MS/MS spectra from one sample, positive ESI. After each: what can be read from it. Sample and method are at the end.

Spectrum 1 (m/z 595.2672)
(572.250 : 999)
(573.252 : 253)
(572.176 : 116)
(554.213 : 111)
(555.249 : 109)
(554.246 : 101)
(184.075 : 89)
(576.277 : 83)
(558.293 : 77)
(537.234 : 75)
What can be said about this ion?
Ion formula C29H48KO8S+; adduct and structure open. Another ion of the same compound would help confirm this. Much of the strong signal is not assigned to this ion. RT 272 s.

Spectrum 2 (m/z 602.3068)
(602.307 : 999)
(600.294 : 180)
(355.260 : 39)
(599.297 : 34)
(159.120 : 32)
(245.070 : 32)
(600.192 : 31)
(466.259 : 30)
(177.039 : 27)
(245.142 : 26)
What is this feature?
Candidate ion formulas, none certain: C31H49NNaO7S+ (88% of fragment height). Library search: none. RT 297 s.

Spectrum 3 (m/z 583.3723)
(364.196 : 999)
(365.209 : 228)
(349.173 : 168) <C16H31KNaO4+>
(333.184 : 166) <C18H30KO3+>
(365.168 : 133)
(583.368 : 97) <C32H57KNaO5+ (precursor)>
(366.199 : 72)
(364.122 : 67)
(195.098 : 66) <C9H16NaO3+>
(364.081 : 58)
Annotation?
Ion formula probably C32H57KNaO5+. Another ion of the same compound would help confirm this. RT 511 s.

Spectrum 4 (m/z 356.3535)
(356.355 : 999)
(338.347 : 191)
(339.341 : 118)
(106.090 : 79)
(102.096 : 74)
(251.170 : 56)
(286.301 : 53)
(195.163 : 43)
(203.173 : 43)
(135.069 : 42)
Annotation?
Ion formula probably C22H46NO2+. This scan alone may not settle the call. RT 350 s.

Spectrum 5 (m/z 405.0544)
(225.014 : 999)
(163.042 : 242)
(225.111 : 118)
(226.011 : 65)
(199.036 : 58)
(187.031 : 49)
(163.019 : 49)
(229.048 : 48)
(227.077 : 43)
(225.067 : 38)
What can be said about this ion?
Candidate ion formulas, none certain: C9H19N4O10P2+ (96% of fragment height). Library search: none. RT 183 s.

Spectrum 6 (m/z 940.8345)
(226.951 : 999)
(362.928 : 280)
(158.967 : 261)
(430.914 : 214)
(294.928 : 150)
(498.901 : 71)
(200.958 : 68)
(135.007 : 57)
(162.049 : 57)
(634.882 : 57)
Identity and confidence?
Ion formula probably C60H110NO6+. Much of the strong signal is not assigned to this ion. RT 707 s.

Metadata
Source given for the study: animalia
MS platform: maXis
Preparation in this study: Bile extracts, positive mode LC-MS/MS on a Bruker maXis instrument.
Material: bile
Method: positive mode LC-MS/MS, maXis
Title: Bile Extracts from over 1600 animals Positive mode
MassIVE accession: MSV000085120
